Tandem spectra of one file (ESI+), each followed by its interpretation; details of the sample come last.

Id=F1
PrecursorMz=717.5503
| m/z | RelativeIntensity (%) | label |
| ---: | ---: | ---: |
| 86.095 | 4 |  |
| 104.103 | 3 |  |
| 184.076 | 100 | C12H10NO+ |
| 699.513 | 4 |  |
| 699.543 | 3 |  |
| 717.561 | 28 | C39H78N2O7P+ precursor |
ID: Likely formula C39H77N2O7P ([M+H]+, ion C39H78N2O7P+). RT 3.0 min.

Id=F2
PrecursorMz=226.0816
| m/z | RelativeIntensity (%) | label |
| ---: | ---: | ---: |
| 57.032 | 2 |  |
| 68.020 | 2 |  |
| 69.009 | 2 |  |
| 69.048 | 5 |  |
| 81.039 | 2 |  |
| 92.053 | 2 |  |
| 94.040 | 7 | C4H4N3+ |
| 95.021 | 7 |  |
| 95.030 | 5 |  |
| 96.038 | 2 |  |
| 97.024 | 2 |  |
| 107.041 | 2 |  |
| 111.054 | 2 |  |
| 112.052 | 100 |  |
| 119.055 | 2 |  |
| 120.040 | 2 |  |
| 122.014 | 2 |  |
| 147.058 | 5 |  |
ID: Ion formula C9H12N3O4+; adduct and structure open. This scan alone may not settle the call. RT 3.0 min.
Structure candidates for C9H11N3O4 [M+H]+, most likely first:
- 0.14 3'-deoxy-3',4'-didehydro-cytidine, Nc1ccn(C2OC(CO)=CC2O)c(=O)n1
- 0.14 Ancitabine, N=c1ccn2c(n1)OC1C(O)C(CO)OC12
- 0.10 Nc1ccn(C2CC(O)C(C=O)O2)c(=O)n1
- 0.62 something else

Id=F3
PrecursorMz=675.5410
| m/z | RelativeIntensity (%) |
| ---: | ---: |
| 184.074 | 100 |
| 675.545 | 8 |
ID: Ion formula C37H76N2O6P+; adduct and structure open. This scan alone may not settle the call. RT 2.9 min.

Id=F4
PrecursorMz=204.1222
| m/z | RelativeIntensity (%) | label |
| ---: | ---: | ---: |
| 43.052 | 2 |  |
| 44.046 | 5 |  |
| 45.030 | 5 |  |
| 56.049 | 2 |  |
| 69.030 | 2 |  |
| 69.071 | 14 | C5H9+ |
| 72.043 | 2 |  |
| 84.039 | 5 |  |
| 86.096 | 100 | C5H12N+ |
| 90.057 | 2 |  |
| 96.044 | 18 | C5H6NO+ |
| 97.062 | 2 |  |
| 126.050 | 7 |  |
| 138.050 | 9 |  |
| 138.056 | 5 |  |
| 144.064 | 5 | C6H10NO3+ |
| 158.112 | 7 |  |
| 158.124 | 5 |  |
ID: Ion formula probably C9H18NO4+. This scan alone may not settle the call. RT 3.0 min.

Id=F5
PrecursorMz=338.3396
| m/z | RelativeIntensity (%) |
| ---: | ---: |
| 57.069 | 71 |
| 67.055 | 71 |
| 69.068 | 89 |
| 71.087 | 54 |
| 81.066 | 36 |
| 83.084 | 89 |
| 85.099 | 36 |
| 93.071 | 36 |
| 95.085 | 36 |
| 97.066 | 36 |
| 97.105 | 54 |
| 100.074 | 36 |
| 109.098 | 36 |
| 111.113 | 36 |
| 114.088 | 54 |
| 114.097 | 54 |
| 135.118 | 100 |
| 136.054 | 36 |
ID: Ion formula C22H44NO+; adduct and structure open. This scan alone may not settle the call. Some main peaks are unassigned, so the spectrum may be mixed. RT 3.0 min.

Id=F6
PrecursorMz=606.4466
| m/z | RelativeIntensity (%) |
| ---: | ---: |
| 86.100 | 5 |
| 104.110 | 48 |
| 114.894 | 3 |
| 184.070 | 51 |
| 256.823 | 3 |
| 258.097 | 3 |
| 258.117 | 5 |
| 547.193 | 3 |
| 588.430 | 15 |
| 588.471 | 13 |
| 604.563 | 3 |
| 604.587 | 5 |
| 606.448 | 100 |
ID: Ion formula C32H65NO7P+; adduct and structure open. This scan alone may not settle the call. RT 3.0 min.

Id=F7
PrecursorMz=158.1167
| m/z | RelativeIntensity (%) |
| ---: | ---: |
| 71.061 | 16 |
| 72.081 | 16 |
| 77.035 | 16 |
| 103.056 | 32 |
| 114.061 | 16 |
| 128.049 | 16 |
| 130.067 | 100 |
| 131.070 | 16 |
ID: Ion formula probably C8H16NO2+. Some main peaks are unassigned, so the spectrum may be mixed. RT 3.0 min.

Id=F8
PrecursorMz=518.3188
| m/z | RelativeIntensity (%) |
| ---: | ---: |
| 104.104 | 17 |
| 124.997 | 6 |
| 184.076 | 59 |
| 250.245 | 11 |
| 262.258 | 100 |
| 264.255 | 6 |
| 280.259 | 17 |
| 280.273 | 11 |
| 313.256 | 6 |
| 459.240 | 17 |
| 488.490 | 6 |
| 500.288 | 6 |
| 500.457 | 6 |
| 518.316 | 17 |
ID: Ion formula probably C26H49NO7P+. This scan alone may not settle the call. The spectrum may be mixed. RT 3.0 min.

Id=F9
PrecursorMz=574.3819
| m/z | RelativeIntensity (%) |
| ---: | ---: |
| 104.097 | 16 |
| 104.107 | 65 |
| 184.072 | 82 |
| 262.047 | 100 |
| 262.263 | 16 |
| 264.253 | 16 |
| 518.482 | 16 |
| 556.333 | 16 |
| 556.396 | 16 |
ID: Ion formula C28H58NNaO7P+; adduct and structure open. Another ion of the same compound would help confirm this. RT 3.0 min.

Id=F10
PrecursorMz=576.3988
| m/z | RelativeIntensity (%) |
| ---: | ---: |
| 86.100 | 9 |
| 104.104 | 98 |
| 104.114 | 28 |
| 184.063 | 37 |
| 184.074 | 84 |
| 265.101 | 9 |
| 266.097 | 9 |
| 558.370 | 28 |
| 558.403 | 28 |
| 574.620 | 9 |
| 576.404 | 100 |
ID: Ion formula probably C30H59NO7P+. RT 3.0 min.

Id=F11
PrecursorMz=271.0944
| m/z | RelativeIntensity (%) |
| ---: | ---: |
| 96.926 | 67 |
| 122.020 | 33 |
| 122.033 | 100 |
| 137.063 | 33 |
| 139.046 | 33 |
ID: Likely formula C11H14N2O6 ([M+H]+, ion C11H15N2O6+). This scan alone may not settle the call. RT 3.0 min.

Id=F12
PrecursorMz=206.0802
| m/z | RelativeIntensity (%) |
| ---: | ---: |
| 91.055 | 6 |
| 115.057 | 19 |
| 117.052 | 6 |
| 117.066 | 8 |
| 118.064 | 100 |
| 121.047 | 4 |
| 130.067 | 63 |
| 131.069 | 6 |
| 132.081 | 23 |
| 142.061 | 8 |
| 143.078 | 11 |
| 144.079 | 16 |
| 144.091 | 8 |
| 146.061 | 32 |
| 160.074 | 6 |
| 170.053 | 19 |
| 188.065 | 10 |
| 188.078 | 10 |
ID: Ion formula C11H12NO3+; adduct and structure open. This scan alone may not settle the call. RT 3.0 min.

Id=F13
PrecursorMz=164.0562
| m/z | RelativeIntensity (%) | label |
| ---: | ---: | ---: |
| 42.035 | 2 |  |
| 65.016 | 2 |  |
| 67.028 | 9 | C3H3N2+ |
| 68.021 | 10 |  |
| 69.044 | 17 | C3H5N2+ |
| 79.029 | 2 |  |
| 92.020 | 44 |  |
| 94.037 | 12 |  |
| 96.056 | 11 | C4H6N3+ |
| 119.035 | 100 | C5H3N4+ |
| 121.049 | 42 |  |
| 122.034 | 2 |  |
| 147.029 | 16 |  |
ID: [M+H]+ of C6H5N5O; best candidate, uncertain: Pterin, Nc1nc(O)c2nccnc2n1. This scan alone may not settle the call. RT 3.0 min.
Structure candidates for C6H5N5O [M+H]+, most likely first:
- 0.59 Pterin, Nc1nc(O)c2nccnc2n1
- 0.03 7H-purine-6-carboxamide, NC(=O)c1ncnc2nc[nH]c12
- 0.38 something else

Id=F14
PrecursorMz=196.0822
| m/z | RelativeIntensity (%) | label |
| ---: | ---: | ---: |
| 100.081 | 3 |  |
| 126.049 | 3 |  |
| 152.057 | 100 | C5H6N5O+ |
| 153.071 | 11 |  |
| 164.052 | 3 |  |
| 165.064 | 9 |  |
| 180.049 | 6 |  |
| 181.059 | 64 |  |
| 196.082 | 8 | C7H10N5O2+ precursor |
ID: Likely formula C7H9N5O2 ([M+H]+, ion C7H10N5O2+). RT 3.0 min.

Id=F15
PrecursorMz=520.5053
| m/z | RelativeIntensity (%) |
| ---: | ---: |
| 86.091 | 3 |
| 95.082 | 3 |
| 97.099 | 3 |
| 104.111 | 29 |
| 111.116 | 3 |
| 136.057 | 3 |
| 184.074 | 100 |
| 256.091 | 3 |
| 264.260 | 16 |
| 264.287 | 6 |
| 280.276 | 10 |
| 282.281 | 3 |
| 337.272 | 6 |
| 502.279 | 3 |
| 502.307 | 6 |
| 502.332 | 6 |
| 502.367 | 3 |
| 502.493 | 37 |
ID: Mass differences fit H2O to 502.493. Tentative formulas, best first: C34H66NO2+ 0.90. The spectrum may be mixed. RT 2.9 min.

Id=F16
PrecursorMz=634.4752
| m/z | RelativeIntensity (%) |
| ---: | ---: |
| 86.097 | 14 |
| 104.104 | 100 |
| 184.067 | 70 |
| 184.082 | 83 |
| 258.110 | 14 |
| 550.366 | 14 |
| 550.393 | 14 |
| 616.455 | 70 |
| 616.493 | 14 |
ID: Ion formula C34H69NO7P+; adduct and structure open. RT 3.0 min.

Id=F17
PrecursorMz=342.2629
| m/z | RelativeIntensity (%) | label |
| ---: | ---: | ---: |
| 73.029 | 20 | C3H5O2+ |
| 85.027 | 100 | C4H5O2+ |
| 95.085 | 20 | C7H11+ |
| 169.085 | 20 | C9H13O3+ |
| 184.078 | 20 |  |
| 262.253 | 20 | C18H32N+ |
ID: Ion formula probably C19H36NO4+. RT 2.9 min.

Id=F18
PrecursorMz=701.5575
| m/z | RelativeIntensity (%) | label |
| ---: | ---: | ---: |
| 184.072 | 100 | C5H15NO4P+ |
| 701.562 | 11 | C39H78N2O6P+ precursor |
ID: Lipid SM 34:2;O2 (C39H77N2O6P, [M+H]+); chains and positions are not fixed. This scan alone may not settle the call. RT 2.9 min.

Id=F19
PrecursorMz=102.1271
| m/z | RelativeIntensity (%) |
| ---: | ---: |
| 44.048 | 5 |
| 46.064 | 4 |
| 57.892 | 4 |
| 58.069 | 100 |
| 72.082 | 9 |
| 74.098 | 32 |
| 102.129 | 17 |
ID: Ion formula C6H16N+; adduct and structure open. Some main peaks are unassigned, so the spectrum may be mixed. RT 3.0 min.

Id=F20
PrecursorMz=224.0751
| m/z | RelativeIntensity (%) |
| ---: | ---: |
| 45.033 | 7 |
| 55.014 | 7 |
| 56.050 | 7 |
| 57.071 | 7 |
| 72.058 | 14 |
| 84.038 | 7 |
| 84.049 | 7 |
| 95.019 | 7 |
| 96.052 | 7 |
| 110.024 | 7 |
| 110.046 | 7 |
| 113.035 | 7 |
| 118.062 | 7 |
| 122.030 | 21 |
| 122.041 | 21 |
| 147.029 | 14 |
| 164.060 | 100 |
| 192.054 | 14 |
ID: Small ions: 110.024 C5H4NO2+, 57.071 C4H9+, 56.050 C3H6N+, 45.033 C2H5O+. RT 3.0 min.

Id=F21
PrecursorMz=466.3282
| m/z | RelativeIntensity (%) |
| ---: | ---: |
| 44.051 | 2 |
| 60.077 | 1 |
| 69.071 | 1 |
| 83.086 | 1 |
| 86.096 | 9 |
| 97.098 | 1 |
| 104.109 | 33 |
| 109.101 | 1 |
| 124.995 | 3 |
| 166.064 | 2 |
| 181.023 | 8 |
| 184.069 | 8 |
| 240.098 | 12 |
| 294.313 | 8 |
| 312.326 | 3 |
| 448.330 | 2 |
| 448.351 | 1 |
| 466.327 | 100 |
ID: Ion formula probably C23H49NO6P+. RT 3.0 min.

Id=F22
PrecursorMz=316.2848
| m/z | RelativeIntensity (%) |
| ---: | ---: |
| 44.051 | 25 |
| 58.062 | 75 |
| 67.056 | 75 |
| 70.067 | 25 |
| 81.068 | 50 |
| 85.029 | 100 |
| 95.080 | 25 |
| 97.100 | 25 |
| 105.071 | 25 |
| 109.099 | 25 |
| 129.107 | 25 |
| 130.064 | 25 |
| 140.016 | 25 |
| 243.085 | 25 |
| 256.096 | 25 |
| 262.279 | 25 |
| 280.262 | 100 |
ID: Ion formula probably C18H38NO3+. This scan alone may not settle the call. Some main peaks are unassigned, so the spectrum may be mixed. The spectrum may be mixed. RT 3.0 min.

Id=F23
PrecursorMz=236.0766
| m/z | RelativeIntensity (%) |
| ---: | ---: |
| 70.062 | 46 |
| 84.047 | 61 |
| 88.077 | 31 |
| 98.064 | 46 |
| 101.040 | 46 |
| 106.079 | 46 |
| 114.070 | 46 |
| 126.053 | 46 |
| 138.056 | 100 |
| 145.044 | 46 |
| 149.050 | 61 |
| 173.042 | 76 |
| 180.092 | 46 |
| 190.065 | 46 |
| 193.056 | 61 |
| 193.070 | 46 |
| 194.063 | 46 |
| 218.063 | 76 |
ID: Ion formula probably C9H10N5O3+. This scan alone may not settle the call. Some main peaks are unassigned, so the spectrum may be mixed. RT 3.0 min.

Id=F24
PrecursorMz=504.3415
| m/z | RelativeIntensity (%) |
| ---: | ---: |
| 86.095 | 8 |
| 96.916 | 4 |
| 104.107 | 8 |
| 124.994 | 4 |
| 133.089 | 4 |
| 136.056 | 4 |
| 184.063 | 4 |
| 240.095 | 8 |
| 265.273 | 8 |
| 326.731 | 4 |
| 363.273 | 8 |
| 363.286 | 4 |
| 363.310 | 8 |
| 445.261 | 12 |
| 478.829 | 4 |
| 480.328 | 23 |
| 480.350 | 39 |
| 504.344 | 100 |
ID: Ion formula probably C26H51NO6P+. Another ion of the same compound would help confirm this. RT 3.0 min.

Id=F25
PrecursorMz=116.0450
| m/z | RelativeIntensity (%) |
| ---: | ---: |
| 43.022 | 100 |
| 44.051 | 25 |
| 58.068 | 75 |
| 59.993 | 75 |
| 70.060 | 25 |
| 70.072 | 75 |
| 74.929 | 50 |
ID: Ion formula probably C3H6N3O2+. Possibly formed in the source. Some main peaks are unassigned, so the spectrum may be mixed. RT 3.0 min.

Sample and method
Sample origin: Homo sapiens
Instrument: ABI Sciex 6600 TripleTOF
Study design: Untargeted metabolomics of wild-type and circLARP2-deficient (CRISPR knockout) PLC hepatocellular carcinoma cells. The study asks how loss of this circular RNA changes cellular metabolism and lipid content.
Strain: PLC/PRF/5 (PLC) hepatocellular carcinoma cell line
Genotype: wild type
Material: Cultured cells
Sample: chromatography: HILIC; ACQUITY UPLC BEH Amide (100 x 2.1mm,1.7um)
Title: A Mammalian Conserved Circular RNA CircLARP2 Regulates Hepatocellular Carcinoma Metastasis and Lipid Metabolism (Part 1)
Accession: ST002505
